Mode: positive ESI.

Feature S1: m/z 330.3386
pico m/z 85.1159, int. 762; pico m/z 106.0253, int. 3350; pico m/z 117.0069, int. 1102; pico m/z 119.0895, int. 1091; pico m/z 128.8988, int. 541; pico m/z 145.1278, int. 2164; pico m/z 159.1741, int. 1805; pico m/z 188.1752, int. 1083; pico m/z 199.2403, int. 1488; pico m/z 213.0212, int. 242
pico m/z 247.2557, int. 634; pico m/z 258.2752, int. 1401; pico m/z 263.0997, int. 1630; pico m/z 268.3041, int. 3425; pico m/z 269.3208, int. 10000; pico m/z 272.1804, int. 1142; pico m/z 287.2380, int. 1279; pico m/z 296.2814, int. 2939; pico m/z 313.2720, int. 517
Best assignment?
The ion is C20H44NO2+. Much of the strong signal is not assigned to this ion. Retention 952 s.

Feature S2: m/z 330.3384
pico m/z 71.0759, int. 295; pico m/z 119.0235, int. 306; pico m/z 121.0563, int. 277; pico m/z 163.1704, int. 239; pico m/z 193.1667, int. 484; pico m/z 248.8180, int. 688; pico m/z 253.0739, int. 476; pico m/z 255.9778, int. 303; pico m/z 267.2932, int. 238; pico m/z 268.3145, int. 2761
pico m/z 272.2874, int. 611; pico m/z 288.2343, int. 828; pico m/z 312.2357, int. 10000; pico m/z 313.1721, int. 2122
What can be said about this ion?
Tentative composition C20H44NO2+. Much of the strong signal is not assigned to this ion. Retention 941 s.

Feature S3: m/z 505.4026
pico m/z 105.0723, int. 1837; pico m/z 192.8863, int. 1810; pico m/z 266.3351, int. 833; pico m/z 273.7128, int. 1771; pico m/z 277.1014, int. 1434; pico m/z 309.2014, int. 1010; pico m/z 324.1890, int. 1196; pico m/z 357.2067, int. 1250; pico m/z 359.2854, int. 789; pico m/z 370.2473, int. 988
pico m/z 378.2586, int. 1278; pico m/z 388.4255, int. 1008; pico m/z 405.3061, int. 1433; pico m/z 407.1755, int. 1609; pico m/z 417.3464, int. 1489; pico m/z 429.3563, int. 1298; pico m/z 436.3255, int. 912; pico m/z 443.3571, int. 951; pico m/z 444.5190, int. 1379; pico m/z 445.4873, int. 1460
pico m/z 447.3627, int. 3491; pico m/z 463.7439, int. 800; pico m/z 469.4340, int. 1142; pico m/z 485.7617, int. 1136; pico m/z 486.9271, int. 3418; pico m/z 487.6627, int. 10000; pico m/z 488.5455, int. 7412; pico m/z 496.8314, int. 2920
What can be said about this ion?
Tentative composition C30H53N2O4+. This scan alone may not settle the call. Much of the strong signal is not assigned to this ion. Retention 926 s.

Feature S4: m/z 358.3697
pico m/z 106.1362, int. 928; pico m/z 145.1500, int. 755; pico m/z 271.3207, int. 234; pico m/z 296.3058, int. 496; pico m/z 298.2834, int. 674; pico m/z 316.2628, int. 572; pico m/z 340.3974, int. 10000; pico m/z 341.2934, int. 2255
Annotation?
Tentative composition C22H48NO2+. Retention 925 s.

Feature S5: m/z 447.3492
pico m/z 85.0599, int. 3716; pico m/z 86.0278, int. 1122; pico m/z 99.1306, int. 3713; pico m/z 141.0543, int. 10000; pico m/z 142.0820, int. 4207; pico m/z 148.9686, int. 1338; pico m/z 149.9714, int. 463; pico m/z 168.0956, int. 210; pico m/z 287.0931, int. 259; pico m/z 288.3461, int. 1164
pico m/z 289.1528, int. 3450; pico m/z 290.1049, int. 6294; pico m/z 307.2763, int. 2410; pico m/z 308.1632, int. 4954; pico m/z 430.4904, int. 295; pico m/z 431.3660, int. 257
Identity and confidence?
Tentative composition C28H47O4+. This scan alone may not settle the call. Much of the strong signal is not assigned to this ion. Retention 929 s.

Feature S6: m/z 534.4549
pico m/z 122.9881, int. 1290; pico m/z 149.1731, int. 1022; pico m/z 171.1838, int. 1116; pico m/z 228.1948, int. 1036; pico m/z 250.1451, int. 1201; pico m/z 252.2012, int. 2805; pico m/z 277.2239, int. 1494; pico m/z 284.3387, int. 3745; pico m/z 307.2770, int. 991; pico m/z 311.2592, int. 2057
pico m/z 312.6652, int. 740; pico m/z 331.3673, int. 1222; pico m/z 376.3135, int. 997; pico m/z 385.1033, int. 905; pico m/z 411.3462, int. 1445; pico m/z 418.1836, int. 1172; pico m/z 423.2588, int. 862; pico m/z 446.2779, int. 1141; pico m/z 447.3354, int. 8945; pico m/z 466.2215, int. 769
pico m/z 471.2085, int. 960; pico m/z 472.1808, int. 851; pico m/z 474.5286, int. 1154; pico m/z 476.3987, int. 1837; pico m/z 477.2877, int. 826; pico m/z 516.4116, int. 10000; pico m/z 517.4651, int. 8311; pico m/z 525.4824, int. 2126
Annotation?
Tentative composition C33H60NO4+. This scan alone may not settle the call. Much of the strong signal is not assigned to this ion. Retention 933 s.

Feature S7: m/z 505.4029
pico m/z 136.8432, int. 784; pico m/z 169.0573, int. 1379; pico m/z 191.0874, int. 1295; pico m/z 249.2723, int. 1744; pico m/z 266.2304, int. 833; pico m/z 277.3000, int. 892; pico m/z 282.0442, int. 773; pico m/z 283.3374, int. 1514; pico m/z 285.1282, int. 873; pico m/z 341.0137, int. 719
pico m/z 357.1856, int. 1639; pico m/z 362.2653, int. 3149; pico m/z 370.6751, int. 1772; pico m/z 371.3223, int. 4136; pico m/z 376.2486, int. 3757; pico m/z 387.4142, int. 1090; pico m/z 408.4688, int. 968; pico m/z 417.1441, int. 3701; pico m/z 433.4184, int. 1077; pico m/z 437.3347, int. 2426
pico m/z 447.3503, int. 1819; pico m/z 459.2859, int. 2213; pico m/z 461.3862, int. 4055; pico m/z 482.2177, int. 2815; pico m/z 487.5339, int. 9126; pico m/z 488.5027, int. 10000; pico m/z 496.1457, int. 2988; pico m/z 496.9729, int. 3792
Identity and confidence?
Tentative composition C30H53N2O4+. This scan alone may not settle the call. Much of the strong signal is not assigned to this ion. Retention 955 s.

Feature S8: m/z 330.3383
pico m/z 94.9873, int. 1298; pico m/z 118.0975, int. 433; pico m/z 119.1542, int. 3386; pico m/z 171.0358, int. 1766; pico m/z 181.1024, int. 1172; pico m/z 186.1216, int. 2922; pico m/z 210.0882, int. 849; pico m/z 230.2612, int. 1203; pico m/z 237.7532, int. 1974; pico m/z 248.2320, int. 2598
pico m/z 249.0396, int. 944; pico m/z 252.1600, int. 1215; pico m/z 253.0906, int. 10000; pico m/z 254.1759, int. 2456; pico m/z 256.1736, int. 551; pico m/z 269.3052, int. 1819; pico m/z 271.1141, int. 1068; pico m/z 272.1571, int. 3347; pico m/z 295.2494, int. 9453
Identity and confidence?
Tentative composition C20H44NO2+. Much of the strong signal is not assigned to this ion. Retention 930 s.

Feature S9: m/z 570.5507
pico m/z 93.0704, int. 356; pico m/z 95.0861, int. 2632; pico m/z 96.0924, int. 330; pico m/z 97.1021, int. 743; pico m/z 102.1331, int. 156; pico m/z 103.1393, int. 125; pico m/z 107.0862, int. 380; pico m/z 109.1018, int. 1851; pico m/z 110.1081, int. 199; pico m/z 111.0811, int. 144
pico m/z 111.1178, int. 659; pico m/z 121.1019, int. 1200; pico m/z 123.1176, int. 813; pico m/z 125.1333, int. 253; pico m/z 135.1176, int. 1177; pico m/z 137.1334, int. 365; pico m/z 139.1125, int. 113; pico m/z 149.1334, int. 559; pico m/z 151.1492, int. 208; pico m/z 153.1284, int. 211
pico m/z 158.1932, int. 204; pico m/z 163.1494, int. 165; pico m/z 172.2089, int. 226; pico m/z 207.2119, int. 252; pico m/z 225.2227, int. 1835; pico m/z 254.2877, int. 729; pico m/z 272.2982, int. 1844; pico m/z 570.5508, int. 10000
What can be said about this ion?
By mass alone: 163.1494 C12H19+, 153.1284 C10H17O+, 151.1492 C11H19+, 149.1334 C11H17+, 137.1334 C10H17+, 135.1176 C10H15+, 125.1333 C9H17+, 123.1176 C9H15+, 121.1019 C9H13+, 111.1178 C8H15+, 111.0811 C7H11O+, 109.1018 C8H13+, 107.0862 C8H11+, 97.1021 C7H13+, 95.0861 C7H11+, 93.0704 C7H9+. Retention 950 s.

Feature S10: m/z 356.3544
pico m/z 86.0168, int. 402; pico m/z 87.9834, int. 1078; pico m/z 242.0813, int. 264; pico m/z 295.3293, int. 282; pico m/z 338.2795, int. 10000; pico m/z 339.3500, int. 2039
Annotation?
The ion is C22H46NO2+. Much of the strong signal is not assigned to this ion. Retention 953 s.

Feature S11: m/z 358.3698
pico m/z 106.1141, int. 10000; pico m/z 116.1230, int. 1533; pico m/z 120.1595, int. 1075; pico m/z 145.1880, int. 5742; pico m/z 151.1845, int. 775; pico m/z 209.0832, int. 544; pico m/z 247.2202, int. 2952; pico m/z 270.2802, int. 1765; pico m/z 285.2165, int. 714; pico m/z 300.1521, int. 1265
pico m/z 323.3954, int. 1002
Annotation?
Tentative composition C22H48NO2+. Much of the strong signal is not assigned to this ion. Retention 936 s.

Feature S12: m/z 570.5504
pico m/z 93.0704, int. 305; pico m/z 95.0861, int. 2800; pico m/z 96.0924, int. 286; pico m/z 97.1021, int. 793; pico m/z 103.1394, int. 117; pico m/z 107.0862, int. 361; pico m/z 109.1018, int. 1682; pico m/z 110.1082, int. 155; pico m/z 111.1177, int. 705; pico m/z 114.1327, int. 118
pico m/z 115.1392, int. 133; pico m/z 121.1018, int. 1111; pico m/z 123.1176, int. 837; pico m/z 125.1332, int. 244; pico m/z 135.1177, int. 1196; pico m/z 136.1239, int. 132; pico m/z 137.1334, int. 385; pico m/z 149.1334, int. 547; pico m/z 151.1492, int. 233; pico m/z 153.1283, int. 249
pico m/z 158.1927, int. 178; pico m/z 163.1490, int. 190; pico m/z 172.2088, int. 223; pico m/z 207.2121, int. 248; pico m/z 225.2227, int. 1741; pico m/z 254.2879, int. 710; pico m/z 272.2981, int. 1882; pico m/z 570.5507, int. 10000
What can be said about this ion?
By mass alone: 163.1490 C12H19+, 153.1283 C10H17O+, 151.1492 C11H19+, 149.1334 C11H17+, 137.1334 C10H17+, 135.1177 C10H15+, 125.1332 C9H17+, 123.1176 C9H15+, 121.1018 C9H13+, 111.1177 C8H15+, 109.1018 C8H13+, 107.0862 C8H11+, 97.1021 C7H13+, 95.0861 C7H11+, 93.0704 C7H9+. Retention 941 s.

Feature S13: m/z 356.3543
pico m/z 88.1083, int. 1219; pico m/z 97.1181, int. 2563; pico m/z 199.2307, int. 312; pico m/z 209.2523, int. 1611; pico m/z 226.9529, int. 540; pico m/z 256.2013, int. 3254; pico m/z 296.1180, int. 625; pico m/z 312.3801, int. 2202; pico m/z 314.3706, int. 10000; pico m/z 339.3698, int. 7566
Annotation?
Tentative composition C22H46NO2+. Retention 933 s.

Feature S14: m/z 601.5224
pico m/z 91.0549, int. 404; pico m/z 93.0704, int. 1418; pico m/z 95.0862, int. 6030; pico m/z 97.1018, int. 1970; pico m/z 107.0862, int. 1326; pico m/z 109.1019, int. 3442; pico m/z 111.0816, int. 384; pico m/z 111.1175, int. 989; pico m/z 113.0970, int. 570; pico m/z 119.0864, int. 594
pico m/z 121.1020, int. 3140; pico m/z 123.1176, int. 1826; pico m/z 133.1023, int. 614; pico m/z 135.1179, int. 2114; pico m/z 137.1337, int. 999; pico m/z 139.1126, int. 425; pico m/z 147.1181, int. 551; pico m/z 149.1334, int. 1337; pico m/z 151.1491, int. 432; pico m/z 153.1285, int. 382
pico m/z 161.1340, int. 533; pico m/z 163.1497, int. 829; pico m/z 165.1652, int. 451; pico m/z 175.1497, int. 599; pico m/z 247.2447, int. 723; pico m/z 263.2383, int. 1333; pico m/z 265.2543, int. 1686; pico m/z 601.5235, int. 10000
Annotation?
Likely formula C39H70O5 ([M+H-H2O]+, ion C39H69O4+). Retention 936 s.
Annotated peaks: m/z 601.5235 precursor | m/z 265.2543 C18H33O+ | m/z 263.2383 C18H31O+ | m/z 175.1497 C13H19+ | m/z 165.1652 C12H21+ | m/z 163.1497 C12H19+ | m/z 161.1340 C12H17+ | m/z 153.1285 C10H17O+ | m/z 151.1491 C11H19+ | m/z 149.1334 C11H17+ | m/z 147.1181 C11H15+ | m/z 139.1126 C9H15O+ | m/z 137.1337 C10H17+ | m/z 135.1179 C10H15+ | m/z 133.1023 C10H13+ | m/z 123.1176 C9H15+ | m/z 121.1020 C9H13+ | m/z 119.0864 C9H11+ | m/z 113.0970 C7H13O+ | m/z 111.1175 C8H15+ | m/z 111.0816 C7H11O+ | m/z 109.1019 C8H13+ | m/z 107.0862 C8H11+ | m/z 97.1018 C7H13+ | m/z 95.0862 C7H11+ | m/z 93.0704 C7H9+ | m/z 91.0549 C7H7+

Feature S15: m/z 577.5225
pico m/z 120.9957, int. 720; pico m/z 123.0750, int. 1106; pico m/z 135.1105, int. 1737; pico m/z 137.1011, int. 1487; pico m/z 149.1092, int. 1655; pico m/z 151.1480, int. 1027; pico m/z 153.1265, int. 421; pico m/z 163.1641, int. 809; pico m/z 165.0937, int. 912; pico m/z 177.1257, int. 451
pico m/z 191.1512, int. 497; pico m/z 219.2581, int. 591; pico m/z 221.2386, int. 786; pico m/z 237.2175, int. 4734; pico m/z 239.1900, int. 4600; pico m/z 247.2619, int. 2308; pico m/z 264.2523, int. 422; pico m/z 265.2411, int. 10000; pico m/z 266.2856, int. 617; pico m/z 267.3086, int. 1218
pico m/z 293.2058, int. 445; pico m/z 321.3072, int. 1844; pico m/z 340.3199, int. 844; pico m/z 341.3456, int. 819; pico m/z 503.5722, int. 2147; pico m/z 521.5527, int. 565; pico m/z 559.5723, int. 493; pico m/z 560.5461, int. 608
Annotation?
The ion is C37H69O4+. This scan alone may not settle the call. Much of the strong signal is not assigned to this ion. Retention 929 s.

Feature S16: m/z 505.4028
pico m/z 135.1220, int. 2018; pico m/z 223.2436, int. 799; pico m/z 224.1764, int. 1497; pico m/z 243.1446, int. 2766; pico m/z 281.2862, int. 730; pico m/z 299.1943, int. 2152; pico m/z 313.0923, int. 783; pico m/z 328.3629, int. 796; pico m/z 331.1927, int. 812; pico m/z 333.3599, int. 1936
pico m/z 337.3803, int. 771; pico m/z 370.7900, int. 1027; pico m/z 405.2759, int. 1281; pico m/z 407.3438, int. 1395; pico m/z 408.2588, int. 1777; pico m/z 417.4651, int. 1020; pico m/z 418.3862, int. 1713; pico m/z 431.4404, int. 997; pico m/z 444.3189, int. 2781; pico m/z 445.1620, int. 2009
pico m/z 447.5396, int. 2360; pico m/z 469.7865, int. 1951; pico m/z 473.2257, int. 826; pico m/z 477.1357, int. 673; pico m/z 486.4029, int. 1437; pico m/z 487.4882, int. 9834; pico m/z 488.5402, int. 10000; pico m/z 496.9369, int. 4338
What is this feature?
Tentative composition C30H53N2O4+. This scan alone may not settle the call. Much of the strong signal is not assigned to this ion. Retention 936 s.

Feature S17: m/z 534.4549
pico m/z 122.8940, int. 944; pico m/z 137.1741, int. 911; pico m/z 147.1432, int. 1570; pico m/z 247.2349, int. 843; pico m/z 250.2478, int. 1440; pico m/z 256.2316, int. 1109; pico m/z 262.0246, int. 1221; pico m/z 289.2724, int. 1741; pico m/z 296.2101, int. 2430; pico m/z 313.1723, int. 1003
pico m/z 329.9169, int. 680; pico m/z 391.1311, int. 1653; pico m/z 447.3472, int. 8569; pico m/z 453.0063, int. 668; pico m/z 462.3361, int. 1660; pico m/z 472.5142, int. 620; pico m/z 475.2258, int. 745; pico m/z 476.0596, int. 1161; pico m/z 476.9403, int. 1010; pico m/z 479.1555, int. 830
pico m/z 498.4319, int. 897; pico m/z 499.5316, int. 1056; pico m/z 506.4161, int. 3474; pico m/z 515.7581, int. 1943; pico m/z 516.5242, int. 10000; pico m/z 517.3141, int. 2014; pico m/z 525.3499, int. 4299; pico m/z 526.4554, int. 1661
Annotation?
Tentative composition C33H60NO4+. Much of the strong signal is not assigned to this ion. Retention 954 s.

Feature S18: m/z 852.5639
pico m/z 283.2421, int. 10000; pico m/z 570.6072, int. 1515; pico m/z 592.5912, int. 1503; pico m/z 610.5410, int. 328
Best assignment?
Tentative composition C43H83NO13P+. This scan alone may not settle the call. Retention 951 s.

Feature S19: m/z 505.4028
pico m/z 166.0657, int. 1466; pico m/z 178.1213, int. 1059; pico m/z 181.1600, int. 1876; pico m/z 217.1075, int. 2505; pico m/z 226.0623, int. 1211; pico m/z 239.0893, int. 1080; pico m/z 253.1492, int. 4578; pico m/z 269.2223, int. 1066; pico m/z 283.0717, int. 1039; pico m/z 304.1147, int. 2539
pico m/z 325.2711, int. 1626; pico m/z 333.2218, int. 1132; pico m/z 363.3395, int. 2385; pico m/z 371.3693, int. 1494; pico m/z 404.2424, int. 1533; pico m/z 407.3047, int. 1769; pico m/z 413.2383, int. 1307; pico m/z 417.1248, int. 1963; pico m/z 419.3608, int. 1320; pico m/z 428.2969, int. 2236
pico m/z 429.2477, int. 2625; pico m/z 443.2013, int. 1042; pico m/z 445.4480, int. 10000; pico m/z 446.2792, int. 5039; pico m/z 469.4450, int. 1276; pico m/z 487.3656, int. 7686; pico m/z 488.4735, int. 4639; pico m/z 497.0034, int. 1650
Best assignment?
Tentative composition C30H53N2O4+. This scan alone may not settle the call. Much of the strong signal is not assigned to this ion. Retention 946 s.

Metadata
Organism or sample type: Homo sapiens
MS platform: LTQ Orbitrap Velos
Material: cells
Strain: HEK293T
Treatment: viral protein NSP2 plasmid
Time: 48 h
Dataset: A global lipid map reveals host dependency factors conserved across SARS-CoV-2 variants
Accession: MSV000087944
